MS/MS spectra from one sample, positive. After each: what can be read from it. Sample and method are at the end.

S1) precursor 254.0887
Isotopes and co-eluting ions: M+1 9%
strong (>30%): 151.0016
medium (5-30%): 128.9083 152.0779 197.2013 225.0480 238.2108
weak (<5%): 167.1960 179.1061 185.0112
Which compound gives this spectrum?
No confident formula. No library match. tR 4415 s. Collision energy 35.

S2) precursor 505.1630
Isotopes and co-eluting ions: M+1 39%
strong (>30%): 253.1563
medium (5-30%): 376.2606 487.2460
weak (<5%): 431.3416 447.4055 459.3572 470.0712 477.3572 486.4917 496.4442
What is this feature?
Ranked ion formulas (unconfirmed): C25H30O9P+, score 0.13. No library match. tR 4399 s. Collision energy 35.

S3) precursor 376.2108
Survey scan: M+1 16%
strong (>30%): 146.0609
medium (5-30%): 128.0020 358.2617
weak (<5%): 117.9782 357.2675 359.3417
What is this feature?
No confident formula. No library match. tR 4417 s. Collision energy 35.

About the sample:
Listed for the study as a whole: Petroselinum crispum, blank sample
Mass spectrometer: LTQ-FT (Thermo Fisher Scientific)
This injection: tissue: root; cultivar: Paramount; organism: Petroselinum crispum; treatment: cultivation shelf grown
Dataset: LC-MS analysis of parsley
Repository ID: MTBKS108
